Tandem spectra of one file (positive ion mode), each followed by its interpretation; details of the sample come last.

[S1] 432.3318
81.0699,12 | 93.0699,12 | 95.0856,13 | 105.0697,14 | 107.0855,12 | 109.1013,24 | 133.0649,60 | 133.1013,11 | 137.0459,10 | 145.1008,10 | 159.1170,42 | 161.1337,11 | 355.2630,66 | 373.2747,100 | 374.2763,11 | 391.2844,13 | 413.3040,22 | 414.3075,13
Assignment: Best ion formula, uncertain: C23H46NO6+. The call may need more than this one scan. Eluted at 315 s.

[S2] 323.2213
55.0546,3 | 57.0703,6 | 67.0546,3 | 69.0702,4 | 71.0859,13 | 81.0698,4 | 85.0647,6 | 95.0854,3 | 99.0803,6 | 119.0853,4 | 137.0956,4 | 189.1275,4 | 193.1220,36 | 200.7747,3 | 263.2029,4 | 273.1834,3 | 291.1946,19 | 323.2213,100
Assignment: Tentatively the lipid FA 18:4;O2 methyl ester (C19H30O4, [M+H]+). Confidence 0.54. Eluted at 384 s.
Fragment ions: m/z 323.2213 precursor; m/z 291.1946 C18H27O3+ (loss of CH4O); m/z 193.1220 C12H17O2+; m/z 189.1275 C13H17O+; m/z 137.0956 C9H13O+; m/z 119.0853 C9H11+; m/z 99.0803 C6H11O+; m/z 95.0854 C7H11+; m/z 85.0647 C5H9O+; m/z 81.0698 C6H9+; m/z 71.0859 C5H11+; m/z 69.0702 C5H9+; m/z 67.0546 C5H7+; m/z 57.0703 C4H9+; m/z 55.0546 C4H7+

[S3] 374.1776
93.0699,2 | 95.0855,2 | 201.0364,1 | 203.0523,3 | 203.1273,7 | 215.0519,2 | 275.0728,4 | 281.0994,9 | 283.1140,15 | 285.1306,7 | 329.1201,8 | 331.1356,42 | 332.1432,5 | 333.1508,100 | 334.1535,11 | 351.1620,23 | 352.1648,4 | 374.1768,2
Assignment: Reads as metal adduct ion. Confidence 0.58. Eluted at 378 s.

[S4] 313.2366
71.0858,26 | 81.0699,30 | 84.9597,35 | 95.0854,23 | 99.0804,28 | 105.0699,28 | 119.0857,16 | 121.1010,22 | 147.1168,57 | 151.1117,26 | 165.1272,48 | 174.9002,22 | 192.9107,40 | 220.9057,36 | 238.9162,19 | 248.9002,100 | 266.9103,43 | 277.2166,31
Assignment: Likely formula C18H32O4 ([M+H]+, ion C18H33O4+). Confidence 0.73. Eluted at 328 s.
Fragment ions: m/z 277.2166 C18H29O2+ (loss of 2 H2O); m/z 165.1272 C11H17O+; m/z 151.1117 C10H15O+; m/z 147.1168 C11H15+; m/z 121.1010 C9H13+; m/z 119.0857 C9H11+; m/z 105.0699 C8H9+; m/z 99.0804 C6H11O+; m/z 95.0854 C7H11+; m/z 81.0699 C6H9+; m/z 71.0858 C5H11+

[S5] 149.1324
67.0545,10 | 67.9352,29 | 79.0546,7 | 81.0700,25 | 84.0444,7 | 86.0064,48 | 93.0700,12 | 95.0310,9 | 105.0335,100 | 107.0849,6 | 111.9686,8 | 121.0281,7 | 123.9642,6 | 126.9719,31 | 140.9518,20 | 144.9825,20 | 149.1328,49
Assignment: The ion is C11H17+. A better scan would help confirm this. Eluted at 396 s.

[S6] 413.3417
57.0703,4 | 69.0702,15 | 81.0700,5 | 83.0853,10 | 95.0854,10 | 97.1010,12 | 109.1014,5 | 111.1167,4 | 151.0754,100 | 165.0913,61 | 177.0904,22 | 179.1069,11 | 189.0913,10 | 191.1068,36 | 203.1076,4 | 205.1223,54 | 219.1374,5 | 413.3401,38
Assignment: Tentatively CC(C)=CCCC(C)CCCC(C)=CCCC1(C)CCc2cc(O)c(C)c(C)c2O1 or a related isomer (C28H44O2, [M+H]+). Class: Prenol lipids. Confidence 0.52. Eluted at 459 s.
Fragment ions: m/z 413.3401 precursor; m/z 219.1374 C14H19O2+; m/z 205.1223 C13H17O2+; m/z 203.1076 C13H15O2+; m/z 191.1068 C12H15O2+; m/z 189.0913 C12H13O2+; m/z 179.1069 C11H15O2+; m/z 177.0904 C11H13O2+; m/z 165.0913 C10H13O2+; m/z 151.0754 C9H11O2+; m/z 111.1167 C8H15+; m/z 109.1014 C8H13+; m/z 97.1010 C7H13+; m/z 95.0854 C7H11+; m/z 83.0853 C6H11+; m/z 81.0700 C6H9+; m/z 69.0702 C5H9+; m/z 57.0703 C4H9+
Possible structures for C28H44O2 [M+H]+ (probability): 0.37 CC(C)=CCCC(C)CCCC(C)=CCCC1(C)CCc2cc(O)c(C)c(C)c2O1; 0.20 CC(=CCCC1(C)CCc2c(C)c(O)cc(C)c2O1)CCC=C(C)CCCC(C)C; 0.03 C=CC(C(C)CCC=C(C)CCCC(C)C)C1(C)CCc2c(C)c(O)cc(C)c2O1; 0.40 other

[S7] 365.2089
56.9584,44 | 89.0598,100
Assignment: Best ion formula, uncertain: C19H34KO4+. This ion alone may not settle the call. Confidence 0.62. Eluted at 396 s.

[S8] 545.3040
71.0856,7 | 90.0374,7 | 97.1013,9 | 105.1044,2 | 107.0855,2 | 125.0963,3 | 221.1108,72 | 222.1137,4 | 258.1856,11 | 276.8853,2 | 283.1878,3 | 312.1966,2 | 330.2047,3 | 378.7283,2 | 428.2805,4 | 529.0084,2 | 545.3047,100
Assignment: Low-mass fragments fit 97.1013 C7H13+, 71.0856 C5H11+. Formula: undetermined. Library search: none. Eluted at 329 s.

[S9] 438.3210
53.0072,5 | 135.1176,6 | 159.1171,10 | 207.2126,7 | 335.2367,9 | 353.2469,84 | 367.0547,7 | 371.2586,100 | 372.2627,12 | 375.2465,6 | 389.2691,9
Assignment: Likely formula C25H40O5 ([M+NH4]+, ion C25H44NO5+). Class: Steroids and steroid derivatives. A better scan would help confirm this. Confidence 0.81. Eluted at 307 s.
Fragment ions: m/z 389.2691 C24H37O4+ (loss of CH7NO); m/z 371.2586 C24H35O3+ (loss of CH9NO2); m/z 353.2469 C24H33O2+ (loss of CH11NO3); m/z 335.2367 C24H31O+; m/z 159.1171 C12H15+; m/z 135.1176 C10H15+
Possible structures for C25H40O5 [M+NH4]+ (probability): 0.05 CC(CCC(=O)O)C1CCC2C1(C)C(O)CC1C3(C)CCC(=O)CC3CC(O)C12C; 0.03 CC(CCC(=O)O)C1CCC2C3C(O)CC4CC(O)CCC4(C)C3(C)CC(=O)C12C; 0.03 CC(CCC(=O)O)C1CCC2C3C(O)CC4CC(O)CCC4(C)C3CC3OC3C12C; 0.89 other

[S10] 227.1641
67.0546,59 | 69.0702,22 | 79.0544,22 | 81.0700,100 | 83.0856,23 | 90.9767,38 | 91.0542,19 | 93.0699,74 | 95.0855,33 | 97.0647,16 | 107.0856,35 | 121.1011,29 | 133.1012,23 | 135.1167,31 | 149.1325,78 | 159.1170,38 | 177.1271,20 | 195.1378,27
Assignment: Likely formula C13H22O3 ([M+H]+, ion C13H23O3+). Confidence 0.76. Eluted at 396 s.
Fragment ions: m/z 195.1378 C12H19O2+ (loss of CH4O); m/z 177.1271 C12H17O+ (loss of CH6O2); m/z 159.1170 C12H15+ (loss of CH8O3); m/z 149.1325 C11H17+ (loss of C2H6O3); m/z 135.1167 C10H15+ (loss of C3H8O3); m/z 133.1012 C10H13+ (loss of C3H10O3); m/z 121.1011 C9H13+; m/z 107.0856 C8H11+; m/z 97.0647 C6H9O+; m/z 95.0855 C7H11+; m/z 93.0699 C7H9+; m/z 91.0542 C7H7+; m/z 83.0856 C6H11+; m/z 81.0700 C6H9+; m/z 79.0544 C6H7+; m/z 69.0702 C5H9+; m/z 67.0546 C5H7+

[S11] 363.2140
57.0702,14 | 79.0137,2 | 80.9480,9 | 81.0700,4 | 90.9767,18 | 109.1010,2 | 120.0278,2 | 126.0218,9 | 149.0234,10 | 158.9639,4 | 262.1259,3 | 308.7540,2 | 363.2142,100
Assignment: Best ion formula, uncertain: C19H32NaO5+. This ion alone may not settle the call. Eluted at 386 s.

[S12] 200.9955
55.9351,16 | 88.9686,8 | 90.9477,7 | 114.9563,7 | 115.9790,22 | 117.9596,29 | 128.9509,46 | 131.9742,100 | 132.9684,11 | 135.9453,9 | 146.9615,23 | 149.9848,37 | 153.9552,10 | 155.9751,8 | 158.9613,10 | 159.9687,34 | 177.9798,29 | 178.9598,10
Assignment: Reads as inorganic or metal-containing ion. Confidence 0.80. Eluted at 456 s.

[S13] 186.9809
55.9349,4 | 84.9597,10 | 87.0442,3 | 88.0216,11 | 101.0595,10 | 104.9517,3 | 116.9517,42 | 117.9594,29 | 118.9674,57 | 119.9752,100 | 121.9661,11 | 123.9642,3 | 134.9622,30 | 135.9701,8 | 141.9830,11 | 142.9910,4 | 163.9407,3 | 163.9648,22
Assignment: Reads as inorganic or metal-containing ion. Confidence 0.80. Eluted at 442 s.

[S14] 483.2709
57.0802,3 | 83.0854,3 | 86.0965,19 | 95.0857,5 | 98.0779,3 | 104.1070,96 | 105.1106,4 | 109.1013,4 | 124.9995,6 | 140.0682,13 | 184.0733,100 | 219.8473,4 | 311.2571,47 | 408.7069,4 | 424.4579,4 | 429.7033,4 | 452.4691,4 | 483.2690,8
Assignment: Low-mass fragments fit 104.1070 C5H14NO+, 86.0965 C5H12N+. Formula: undetermined. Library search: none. Eluted at 355 s.

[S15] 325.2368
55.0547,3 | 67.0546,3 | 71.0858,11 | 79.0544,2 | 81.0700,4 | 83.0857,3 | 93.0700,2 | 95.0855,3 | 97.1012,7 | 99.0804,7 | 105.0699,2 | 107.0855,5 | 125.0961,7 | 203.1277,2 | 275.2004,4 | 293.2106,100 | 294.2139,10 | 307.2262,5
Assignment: Tentatively the lipid FA 18:3;O2 methyl ester (C19H32O4, [M+H]+). Confidence 0.67. Eluted at 405 s.
Fragment ions: m/z 307.2262 C19H31O3+ (loss of H2O); m/z 293.2106 C18H29O3+ (loss of CH4O); m/z 275.2004 C18H27O2+ (loss of CH6O2); m/z 125.0961 C8H13O+; m/z 107.0855 C8H11+; m/z 99.0804 C6H11O+; m/z 97.1012 C7H13+; m/z 71.0858 C5H11+

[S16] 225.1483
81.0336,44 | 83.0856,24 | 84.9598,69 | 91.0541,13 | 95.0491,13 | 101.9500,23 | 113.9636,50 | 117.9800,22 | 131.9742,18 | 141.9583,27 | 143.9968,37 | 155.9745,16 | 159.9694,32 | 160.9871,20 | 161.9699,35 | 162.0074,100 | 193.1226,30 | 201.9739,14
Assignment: The ion is C13H21O3+. A better scan would help confirm this. Some main peaks are unassigned, so the spectrum may be mixed. Eluted at 330 s.

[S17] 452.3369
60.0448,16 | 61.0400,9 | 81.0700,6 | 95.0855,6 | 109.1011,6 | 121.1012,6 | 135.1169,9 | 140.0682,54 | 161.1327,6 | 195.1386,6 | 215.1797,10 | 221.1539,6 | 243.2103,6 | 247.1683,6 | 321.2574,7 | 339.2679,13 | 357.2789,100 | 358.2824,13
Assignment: Tentatively CC(=O)OC1CCC2(C)C(CCC3C2CC(O)C2(C)C(C(C)CCC(=O)O)CCC32)C1 or a related isomer (C26H42O5, [M+NH4]+). Class: Steroids and steroid derivatives. Confidence 0.51. Eluted at 345 s.
Fragment ions: m/z 357.2789 C24H37O2+ (loss of C2H9NO3); m/z 339.2679 C24H35O+; m/z 321.2574 C24H33+; m/z 247.1683 C16H23O2+; m/z 243.2103 C18H27+; m/z 221.1539 C14H21O2+; m/z 215.1797 C16H23+; m/z 195.1386 C12H19O2+; m/z 161.1327 C12H17+; m/z 135.1169 C10H15+; m/z 121.1012 C9H13+; m/z 109.1011 C8H13+; m/z 95.0855 C7H11+; m/z 81.0700 C6H9+
Possible structures for C26H42O5 [M+NH4]+ (probability): 0.11 CC(=O)OC1CC2CC(O)CCC2(C)C2CCC3(C)C(C(C)CCC(=O)O)CCC3C12; 0.10 CC(=O)OC1CCC2(C)C(CCC3C2CC(O)C2(C)C(C(C)CCC(=O)O)CCC32)C1; 0.09 CC(=O)OC1CCC2(C)C(C1)CC(O)C1C2CCC2(C)C(C(C)CCC(=O)O)CCC12; 0.05 CC(=O)OC1CC2C(CCC3CC(O)CCC32C)C2CCC(C(C)CCC(=O)O)C12C; 0.65 other

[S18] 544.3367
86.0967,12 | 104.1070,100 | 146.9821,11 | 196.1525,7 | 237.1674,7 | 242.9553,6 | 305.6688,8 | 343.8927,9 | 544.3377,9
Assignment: Tentatively the lipid LPC 18:1 (C26H52NO7P, [M+Na]+). Confidence 0.64. Eluted at 385 s.
Fragment ions: m/z 544.3377 precursor; m/z 146.9821 C2H5NaO4P+; m/z 104.1070 C5H14NO+; m/z 86.0967 C5H12N+

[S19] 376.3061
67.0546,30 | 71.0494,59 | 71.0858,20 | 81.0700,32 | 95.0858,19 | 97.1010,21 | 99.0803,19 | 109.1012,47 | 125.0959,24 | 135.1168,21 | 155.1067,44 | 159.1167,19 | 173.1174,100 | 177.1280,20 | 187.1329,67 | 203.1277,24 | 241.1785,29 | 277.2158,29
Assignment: Likely formula C20H38O5 ([M+NH4]+, ion C20H42NO5+). Class: Fatty Acyls. Confidence 0.89. Eluted at 352 s.
Fragment ions: m/z 277.2158 C18H29O2+ (loss of C2H13NO3); m/z 203.1277 C10H19O4+; m/z 187.1329 C10H19O3+; m/z 177.1280 C12H17O+; m/z 173.1174 C9H17O3+; m/z 159.1167 C12H15+; m/z 155.1067 C9H15O2+; m/z 135.1168 C10H15+; m/z 125.0959 C8H13O+; m/z 109.1012 C8H13+; m/z 99.0803 C6H11O+; m/z 97.1010 C7H13+; m/z 95.0858 C7H11+; m/z 81.0700 C6H9+; m/z 71.0858 C5H11+; m/z 71.0494 C4H7O+; m/z 67.0546 C5H7+

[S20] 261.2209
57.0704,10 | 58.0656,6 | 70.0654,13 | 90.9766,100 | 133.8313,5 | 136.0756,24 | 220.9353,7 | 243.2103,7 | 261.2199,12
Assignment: Low-mass fragments fit 58.0656 C3H8N+, 57.0704 C4H9+. Formula: undetermined. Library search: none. Eluted at 411 s.

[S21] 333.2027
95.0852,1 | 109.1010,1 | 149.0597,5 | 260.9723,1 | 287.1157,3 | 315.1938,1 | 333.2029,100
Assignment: Best ion formula, uncertain: C18H30NaO4+. A better scan would help confirm this. Confidence 0.70. Eluted at 309 s.
Fragment ions: m/z 333.2029 precursor; m/z 315.1938 C18H28NaO3+ (loss of H2O); m/z 149.0597 C9H9O2+; m/z 109.1010 C8H13+; m/z 95.0852 C7H11+

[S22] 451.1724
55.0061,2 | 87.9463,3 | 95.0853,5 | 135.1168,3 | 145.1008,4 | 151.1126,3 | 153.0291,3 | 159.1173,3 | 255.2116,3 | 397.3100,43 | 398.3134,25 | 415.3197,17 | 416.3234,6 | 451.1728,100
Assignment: Best ion formula, uncertain: C24H28NaO7+. This ion alone may not settle the call. Eluted at 304 s.

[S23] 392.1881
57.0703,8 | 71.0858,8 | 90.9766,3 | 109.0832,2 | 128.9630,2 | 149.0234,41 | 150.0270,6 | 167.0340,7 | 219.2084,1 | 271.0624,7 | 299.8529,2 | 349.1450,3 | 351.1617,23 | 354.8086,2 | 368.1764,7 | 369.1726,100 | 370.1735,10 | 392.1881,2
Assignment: Low-mass fragments fit 71.0858 C5H11+, 57.0703 C4H9+. Formula: undetermined. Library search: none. Eluted at 410 s.

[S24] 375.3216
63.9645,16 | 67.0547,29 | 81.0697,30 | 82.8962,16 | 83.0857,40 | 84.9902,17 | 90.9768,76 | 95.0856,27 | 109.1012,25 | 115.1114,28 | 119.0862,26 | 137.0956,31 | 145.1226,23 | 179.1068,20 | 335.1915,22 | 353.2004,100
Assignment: Low-mass fragments fit 145.1226 C8H17O2+, 115.1114 C7H15O+, 109.1012 C8H13+, 95.0856 C7H11+, 83.0857 C6H11+, 81.0697 C6H9+, 67.0547 C5H7+. Formula: undetermined. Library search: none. Eluted at 419 s.

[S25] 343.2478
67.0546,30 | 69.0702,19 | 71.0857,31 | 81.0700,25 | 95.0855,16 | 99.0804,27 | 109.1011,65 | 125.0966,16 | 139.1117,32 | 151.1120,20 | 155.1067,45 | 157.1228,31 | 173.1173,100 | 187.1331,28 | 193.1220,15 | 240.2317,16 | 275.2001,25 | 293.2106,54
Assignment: Tentatively the lipid FA 18:2;O3 methyl ester (C19H34O5, [M+H]+). Confidence 0.50. Eluted at 327 s.
Fragment ions: m/z 293.2106 C18H29O3+ (loss of CH6O2); m/z 275.2001 C18H27O2+ (loss of CH8O3); m/z 187.1331 C10H19O3+; m/z 173.1173 C9H17O3+; m/z 157.1228 C9H17O2+; m/z 155.1067 C9H15O2+; m/z 151.1120 C10H15O+; m/z 139.1117 C9H15O+; m/z 125.0966 C8H13O+; m/z 109.1011 C8H13+; m/z 99.0804 C6H11O+; m/z 95.0855 C7H11+; m/z 81.0700 C6H9+; m/z 71.0857 C5H11+; m/z 69.0702 C5H9+; m/z 67.0546 C5H7+

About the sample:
Organism: Mus musculus
Mass spectrometer: Q Exactive
Preparation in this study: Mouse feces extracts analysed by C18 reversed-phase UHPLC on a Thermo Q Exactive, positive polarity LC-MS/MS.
Sample: genotype: Fpr1 knockout; medium: high-fat diet; material: feces
Dataset: SEED - Fpr1
